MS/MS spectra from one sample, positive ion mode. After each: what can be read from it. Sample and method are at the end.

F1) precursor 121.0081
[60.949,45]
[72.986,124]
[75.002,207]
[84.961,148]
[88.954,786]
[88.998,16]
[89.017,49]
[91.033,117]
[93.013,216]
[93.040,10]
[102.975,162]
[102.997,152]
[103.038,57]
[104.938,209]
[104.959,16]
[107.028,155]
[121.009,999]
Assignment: Reads as inorganic or metal-containing ion. (p = 0.80). RT = 8.6 min

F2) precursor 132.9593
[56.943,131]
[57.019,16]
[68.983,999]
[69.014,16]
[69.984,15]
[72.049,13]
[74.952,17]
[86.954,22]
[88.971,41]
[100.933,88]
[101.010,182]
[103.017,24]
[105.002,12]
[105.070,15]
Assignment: Reads as inorganic or metal-containing ion. (p = 0.80). RT = 8.6 min

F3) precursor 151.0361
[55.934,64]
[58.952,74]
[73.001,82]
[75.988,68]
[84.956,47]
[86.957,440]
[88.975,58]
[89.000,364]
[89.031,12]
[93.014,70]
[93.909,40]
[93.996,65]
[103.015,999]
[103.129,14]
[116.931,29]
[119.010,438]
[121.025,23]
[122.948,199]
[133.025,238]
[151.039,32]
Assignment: Losses from the precursor: H2O to 133.025, CH4O to 119.010. No formula scored well. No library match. RT = 8.6 min

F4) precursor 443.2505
[73.029,999] [C3H5O2+]
[73.072,13]
[87.045,43] [C4H7O2+]
[89.060,813] [C4H9O2+]
[113.059,11]
[117.056,50]
[117.091,53] [C6H13O2+]
[131.070,28]
[133.086,463] [C6H13O3+]
[177.113,86] [C8H17O4+]
[179.127,35]
[205.110,38]
[291.116,18]
[323.225,13]
[371.233,14]
Assignment: C19H39O11+; most likely C19H38O11 as [M+H]+. No structure assigned. (p = 0.76). RT = 8.7 min.
Structure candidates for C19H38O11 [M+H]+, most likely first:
  O=COCCOCCOCCOCCOCCOCCOCCOCCOCCO (in silico) 17%
  O=C(O)CCOCCOCCOCCOCCOCCOCCOCCOCCO 5%
  not listed 78%

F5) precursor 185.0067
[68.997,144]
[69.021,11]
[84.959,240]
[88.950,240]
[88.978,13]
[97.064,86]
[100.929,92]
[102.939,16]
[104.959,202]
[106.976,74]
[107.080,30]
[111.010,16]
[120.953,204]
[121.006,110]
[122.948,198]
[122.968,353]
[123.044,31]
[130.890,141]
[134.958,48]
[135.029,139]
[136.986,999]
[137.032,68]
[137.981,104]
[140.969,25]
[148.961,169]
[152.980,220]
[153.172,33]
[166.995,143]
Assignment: Reads as inorganic or metal-containing ion. (p = 0.65). RT = 8.9 min

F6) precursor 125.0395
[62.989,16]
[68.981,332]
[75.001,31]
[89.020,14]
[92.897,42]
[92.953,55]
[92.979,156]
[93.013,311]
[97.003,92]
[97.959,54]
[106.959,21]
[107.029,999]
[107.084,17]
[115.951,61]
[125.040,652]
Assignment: Likely aluminium adduct ion: AlC2H10O4+. (p = 0.79). RT = 8.9 min

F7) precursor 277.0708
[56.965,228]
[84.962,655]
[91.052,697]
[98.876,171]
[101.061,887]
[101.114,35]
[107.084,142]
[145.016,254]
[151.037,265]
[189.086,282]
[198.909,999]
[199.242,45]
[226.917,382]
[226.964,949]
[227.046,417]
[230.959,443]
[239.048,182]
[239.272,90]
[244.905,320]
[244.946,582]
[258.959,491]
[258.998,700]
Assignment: Best ion formula, uncertain: C12H14NaO6+. Another ion of the same compound would help confirm this. Some main peaks are unassigned, so the spectrum may be mixed. RT = 9.0 min

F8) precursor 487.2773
[73.028,999] [C3H5O2+]
[73.066,49] [C4H9O+]
[79.054,18]
[87.042,12]
[89.060,603] [C4H9O2+]
[95.088,22]
[117.051,17]
[133.088,297] [C6H13O3+]
[161.085,33]
[177.113,52] [C8H17O4+]
[205.107,11]
[249.135,26]
[326.894,29]
[487.278,12] [precursor]
Assignment: Best ion formula, uncertain: C21H43O12+. (p = 0.54). RT = 9.0 min.
Structure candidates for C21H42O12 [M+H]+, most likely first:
  O=COCCOCCOCCOCCOCCOCCOCCOCCOCCOCCO (in silico) 14%
  not listed 86%

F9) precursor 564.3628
[53.038,44] [C4H5+]
[71.048,53]
[81.033,31]
[83.051,111]
[87.044,105] [C4H7O2+]
[89.061,961] [C4H9O2+]
[91.053,38]
[99.043,32]
[105.067,94]
[115.074,54]
[117.089,73]
[131.073,62]
[133.086,999] [C6H13O3+]
[159.087,43]
[175.099,51]
[175.115,79]
[177.113,527] [C8H17O4+]
[178.116,82]
[181.107,69] [C7H17O5+]
[195.120,40]
[199.152,37]
[202.136,32]
[203.107,33]
[221.141,49]
[225.135,30]
[239.153,35]
[244.145,35]
[265.192,42]
[309.191,37]
[340.363,40]
[349.216,68]
[369.112,31]
[377.220,62]
[445.258,34]
[530.958,96]
[547.336,142] [C24H51O13+ (NH3 lost)]
Assignment: Best ion formula, uncertain: C24H54NO13+. Another ion of the same compound would help confirm this. (p = 0.90). RT = 9.0 min

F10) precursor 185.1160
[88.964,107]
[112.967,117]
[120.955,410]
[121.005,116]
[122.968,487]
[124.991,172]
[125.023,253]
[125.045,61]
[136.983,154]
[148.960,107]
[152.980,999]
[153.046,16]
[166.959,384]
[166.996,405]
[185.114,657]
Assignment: Composition C8H18NaO3+; not identified further. Another ion of the same compound would help confirm this. Some main peaks are unassigned, so the spectrum may be mixed. RT = 9.1 min

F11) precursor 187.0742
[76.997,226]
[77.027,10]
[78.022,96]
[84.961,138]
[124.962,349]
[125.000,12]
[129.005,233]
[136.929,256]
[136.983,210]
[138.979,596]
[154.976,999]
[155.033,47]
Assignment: Best ion formula, uncertain: C10H12NaO2+. Another ion of the same compound would help confirm this. Some main peaks are unassigned, so the spectrum may be mixed. RT = 9.1 min

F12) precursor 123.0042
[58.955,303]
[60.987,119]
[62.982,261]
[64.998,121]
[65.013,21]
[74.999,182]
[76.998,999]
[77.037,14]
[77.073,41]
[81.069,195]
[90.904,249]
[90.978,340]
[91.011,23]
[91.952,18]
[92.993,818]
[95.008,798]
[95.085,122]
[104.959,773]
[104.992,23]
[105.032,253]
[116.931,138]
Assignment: Losses from the precursor: CO to 95.008, CH2O to 92.993, CH4O to 90.978, CH2O2 to 76.998. No formula scored well. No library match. RT = 9.2 min

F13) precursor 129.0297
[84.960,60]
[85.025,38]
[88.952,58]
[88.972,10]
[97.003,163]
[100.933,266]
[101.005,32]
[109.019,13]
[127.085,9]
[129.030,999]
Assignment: Reads as inorganic or metal-containing ion. (p = 0.80). RT = 9.3 min

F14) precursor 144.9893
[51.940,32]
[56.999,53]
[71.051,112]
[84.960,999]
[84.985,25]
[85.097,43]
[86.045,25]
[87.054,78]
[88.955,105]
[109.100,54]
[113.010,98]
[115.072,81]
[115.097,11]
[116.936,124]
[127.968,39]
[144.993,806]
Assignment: Reads as inorganic or metal-containing ion. A better scan would help confirm this. (p = 0.78). RT = 9.3 min

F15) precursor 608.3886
[55.053,35]
[67.054,42] [C5H7+]
[81.033,80] [C5H5O+]
[83.051,74]
[87.045,71] [C4H7O2+]
[89.061,999] [C4H9O2+ from *CCOCCO]
[92.060,33]
[93.069,54]
[107.067,28]
[107.087,34]
[113.061,47] [C6H9O2+]
[119.087,31]
[123.078,47]
[125.060,32]
[133.086,890] [C6H13O3+ from *CCOCCOCCO]
[147.114,34]
[151.076,31]
[151.093,28]
[165.095,30]
[177.112,270] [C8H17O4+ from *CCOCCOCCOCCO]
[181.060,33]
[181.102,48] [C14H13+]
[191.106,31]
[219.122,57]
[221.139,80] [C10H21O5+ from *CCOCCOCCOCCOCCO]
[235.130,29]
[309.193,57] [C14H29O7+ from *CCOCCOCCOCCOCCOCCOCCO]
[309.847,42]
[320.216,41]
[321.224,42] [C23H29O+]
[334.188,30]
[338.703,37]
[356.210,59]
[387.140,34]
[591.361,164] [C26H55O14+ (NH3 lost)]
[608.383,75] [precursor]
Assignment: [M+NH4]+ of C26H54O14, probably HO-PEG13-OH, OCCOCCOCCOCCOCCOCCOCCOCCOCCOCCOCCOCCOCCO. (p = 0.74). RT = 9.3 min.
Structure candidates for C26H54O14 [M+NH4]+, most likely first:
  HO-PEG13-OH, OCCOCCOCCOCCOCCOCCOCCOCCOCCOCCOCCOCCOCCO 74%
  not listed 26%

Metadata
Organism: Mus musculus
MS platform: 6545 Q-TOF LC/MS
Material: bronchoalveolar lavage fluid
Health: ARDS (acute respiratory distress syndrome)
Latitude and longitude as deposited: 40.00 N, 83.02 W
Treatment: IL-10 engineered extracellular vesicles
Extract: chloroform-methanol-water (1:3:1)
Data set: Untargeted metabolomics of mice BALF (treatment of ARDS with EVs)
